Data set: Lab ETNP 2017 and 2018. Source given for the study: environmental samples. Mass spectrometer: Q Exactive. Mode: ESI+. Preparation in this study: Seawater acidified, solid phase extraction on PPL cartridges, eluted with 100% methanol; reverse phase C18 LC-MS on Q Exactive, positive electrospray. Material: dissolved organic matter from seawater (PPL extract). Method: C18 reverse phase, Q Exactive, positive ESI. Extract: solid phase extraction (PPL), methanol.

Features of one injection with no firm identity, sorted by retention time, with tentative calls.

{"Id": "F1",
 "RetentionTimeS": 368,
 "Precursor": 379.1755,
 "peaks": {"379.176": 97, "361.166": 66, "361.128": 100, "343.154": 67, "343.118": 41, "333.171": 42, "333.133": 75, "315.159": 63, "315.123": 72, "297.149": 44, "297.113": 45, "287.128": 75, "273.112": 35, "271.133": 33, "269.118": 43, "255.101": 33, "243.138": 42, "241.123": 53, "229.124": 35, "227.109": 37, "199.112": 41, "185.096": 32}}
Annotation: Likely formula C20H26O7 ([M+H]+, ion C20H27O7+). Estimated probability 0.92.
Fragment ions: 185.096 C13H13O+; 199.112 C14H15O+; 241.123 C16H17O2+; 243.138 C16H19O2+; 269.118 C17H17O3+; 271.133 C17H19O3+; 273.112 C16H17O4+; 287.128 C17H19O4+ (loss of C3H8O3); 297.113 C18H17O4+ (loss of C2H10O3); 297.149 C19H21O3+ (loss of CH6O4); 315.123 C18H19O5+ (loss of C2H8O2); 315.159 C19H23O4+ (loss of CH2O2 + H2O); 333.133 C18H21O6+ (loss of C2H6O); 333.171 C19H25O5+ (loss of CH2O2); 343.154 C20H23O5+ (loss of 2 H2O); 379.176 C20H27O7+ precursor

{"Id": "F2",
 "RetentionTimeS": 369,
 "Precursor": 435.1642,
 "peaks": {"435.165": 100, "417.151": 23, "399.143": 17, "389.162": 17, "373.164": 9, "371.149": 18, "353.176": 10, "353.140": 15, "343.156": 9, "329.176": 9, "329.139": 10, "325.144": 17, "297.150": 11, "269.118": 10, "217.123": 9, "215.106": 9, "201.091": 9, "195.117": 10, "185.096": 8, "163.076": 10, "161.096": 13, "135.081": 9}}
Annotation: Tentative composition C22H27O9+. This scan alone may not settle the call. Estimated probability 0.59.
Fragment ions: 135.081 C9H11O+; 161.096 C11H13O+; 163.076 C10H11O2+; 185.096 C13H13O+; 195.117 C15H15+; 201.091 C13H13O2+; 215.106 C14H15O2+; 217.123 C14H17O2+; 269.118 C17H17O3+; 297.150 C19H21O3+; 325.144 C20H21O4+; 329.139 C19H21O5+; 329.176 C20H25O4+; 353.140 C21H21O5+ (loss of CH6O4); 371.149 C21H23O6+ (loss of CH2O2 + H2O); 373.164 C21H25O6+ (loss of CH2O3); 399.143 C22H23O7+ (loss of 2 H2O); 435.165 C22H27O9+ precursor

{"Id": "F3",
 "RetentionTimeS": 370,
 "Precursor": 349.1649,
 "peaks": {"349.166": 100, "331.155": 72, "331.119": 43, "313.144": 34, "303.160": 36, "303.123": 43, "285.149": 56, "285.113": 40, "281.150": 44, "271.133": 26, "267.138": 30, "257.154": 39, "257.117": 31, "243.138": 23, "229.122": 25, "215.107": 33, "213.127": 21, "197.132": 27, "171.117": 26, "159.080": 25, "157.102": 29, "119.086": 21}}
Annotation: Likely formula C19H24O6 ([M+H]+, ion C19H25O6+). Estimated probability 0.90.
Fragment ions: 119.086 C9H11+; 157.102 C12H13+; 159.080 C11H11O+; 171.117 C13H15+; 197.132 C15H17+; 213.127 C15H17O+; 215.107 C14H15O2+; 229.122 C15H17O2+; 243.138 C16H19O2+; 257.117 C16H17O3+ (loss of C3H8O3); 257.154 C17H21O2+ (loss of C2H4O4); 267.138 C18H19O2+ (loss of CH6O4); 271.133 C17H19O3+ (loss of C2H6O3); 285.113 C17H17O4+ (loss of C2H8O2); 285.149 C18H21O3+ (loss of CH2O2 + H2O); 303.123 C17H19O5+ (loss of C2H6O); 303.160 C18H23O4+ (loss of CH2O2); 313.144 C19H21O4+ (loss of 2 H2O); 331.155 C19H23O5+ (loss of H2O); 349.166 C19H25O6+ precursor

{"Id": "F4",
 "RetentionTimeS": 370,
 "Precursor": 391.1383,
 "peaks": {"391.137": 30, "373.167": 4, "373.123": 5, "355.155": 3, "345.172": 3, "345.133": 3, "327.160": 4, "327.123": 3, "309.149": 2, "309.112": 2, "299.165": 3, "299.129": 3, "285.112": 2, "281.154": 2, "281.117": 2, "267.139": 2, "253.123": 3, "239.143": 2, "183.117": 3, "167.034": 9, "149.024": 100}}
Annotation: Tentative composition C20H23O8+. May be an in-source fragment. Estimated probability 0.73.
Fragment ions: 149.024 C8H5O3+; 167.034 C8H7O4+; 391.137 C20H23O8+ precursor

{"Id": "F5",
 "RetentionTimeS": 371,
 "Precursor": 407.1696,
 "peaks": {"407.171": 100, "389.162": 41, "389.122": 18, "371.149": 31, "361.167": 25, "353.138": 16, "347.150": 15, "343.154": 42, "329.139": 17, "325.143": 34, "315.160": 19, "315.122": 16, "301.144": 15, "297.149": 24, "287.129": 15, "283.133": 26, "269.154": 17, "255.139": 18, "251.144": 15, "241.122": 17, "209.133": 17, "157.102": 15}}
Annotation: Likely formula C21H26O8 ([M+H]+, ion C21H27O8+). Estimated probability 0.86.
Fragment ions: 157.102 C12H13+; 209.133 C16H17+; 241.122 C16H17O2+; 251.144 C18H19O+; 255.139 C17H19O2+; 269.154 C18H21O2+; 283.133 C18H19O3+; 287.129 C17H19O4+; 297.149 C19H21O3+; 301.144 C18H21O4+; 315.122 C18H19O5+ (loss of C3H8O3); 315.160 C19H23O4+ (loss of C2H4O4); 325.143 C20H21O4+ (loss of CH6O4); 329.139 C19H21O5+ (loss of C2H6O3); 343.154 C20H23O5+ (loss of CH2O2 + H2O); 347.150 C19H23O6+ (loss of C2H4O2); 353.138 C21H21O5+ (loss of 3 H2O); 371.149 C21H23O6+ (loss of 2 H2O); 407.171 C21H27O8+ precursor

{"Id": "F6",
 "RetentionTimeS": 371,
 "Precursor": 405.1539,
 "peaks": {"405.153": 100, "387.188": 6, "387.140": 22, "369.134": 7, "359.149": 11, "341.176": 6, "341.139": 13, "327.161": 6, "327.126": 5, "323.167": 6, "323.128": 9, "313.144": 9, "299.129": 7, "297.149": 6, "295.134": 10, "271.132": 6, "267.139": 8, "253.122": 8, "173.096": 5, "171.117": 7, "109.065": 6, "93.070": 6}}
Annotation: Tentative composition C21H25O8+. This scan alone may not settle the call. Estimated probability 0.70.
Fragment ions: 93.070 C7H9+; 109.065 C7H9O+; 171.117 C13H15+; 173.096 C12H13O+; 253.122 C17H17O2+; 267.139 C18H19O2+; 271.132 C17H19O3+; 295.134 C19H19O3+; 297.149 C19H21O3+; 299.129 C18H19O4+; 313.144 C19H21O4+ (loss of C2H4O4); 323.128 C20H19O4+ (loss of CH6O4); 341.139 C20H21O5+ (loss of CH2O2 + H2O); 359.149 C20H23O6+ (loss of CH2O2); 369.134 C21H21O6+ (loss of 2 H2O); 405.153 C21H25O8+ precursor

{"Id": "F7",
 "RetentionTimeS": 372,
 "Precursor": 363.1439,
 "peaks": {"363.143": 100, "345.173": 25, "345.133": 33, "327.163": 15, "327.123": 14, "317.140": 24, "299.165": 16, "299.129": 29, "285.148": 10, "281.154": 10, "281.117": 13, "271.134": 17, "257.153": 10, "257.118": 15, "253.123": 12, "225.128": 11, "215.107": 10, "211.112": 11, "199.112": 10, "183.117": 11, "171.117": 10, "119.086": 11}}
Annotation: Likely formula C19H22O7 ([M+H]+, ion C19H23O7+). Estimated probability 0.89.
Fragment ions: 119.086 C9H11+; 171.117 C13H15+; 183.117 C14H15+; 199.112 C14H15O+; 211.112 C15H15O+; 215.107 C14H15O2+; 225.128 C16H17O+; 253.123 C17H17O2+; 257.118 C16H17O3+; 257.153 C17H21O2+; 271.134 C17H19O3+ (loss of C2H4O4); 281.117 C18H17O3+ (loss of CH6O4); 285.148 C18H21O3+ (loss of CH2O4); 299.129 C18H19O4+ (loss of CH2O2 + H2O); 327.123 C19H19O5+ (loss of 2 H2O); 345.133 C19H21O6+ (loss of H2O); 363.143 C19H23O7+ precursor

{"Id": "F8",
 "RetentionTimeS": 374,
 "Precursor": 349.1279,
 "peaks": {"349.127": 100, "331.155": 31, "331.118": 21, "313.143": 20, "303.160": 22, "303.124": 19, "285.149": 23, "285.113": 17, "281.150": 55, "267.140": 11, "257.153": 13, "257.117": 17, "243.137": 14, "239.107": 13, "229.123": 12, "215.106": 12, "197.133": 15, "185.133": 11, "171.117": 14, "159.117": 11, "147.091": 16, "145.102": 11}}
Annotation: Likely formula C18H20O7 ([M+H]+, ion C18H21O7+). Estimated probability 0.79.
Fragment ions: 145.102 C11H13+; 159.117 C12H15+; 171.117 C13H15+; 185.133 C14H17+; 197.133 C15H17+; 215.106 C14H15O2+; 229.123 C15H17O2+; 239.107 C16H15O2+; 257.117 C16H17O3+ (loss of C2H4O4); 285.113 C17H17O4+ (loss of CH2O2 + H2O); 303.124 C17H19O5+ (loss of CH2O2); 331.118 C18H19O6+ (loss of H2O); 349.127 C18H21O7+ precursor
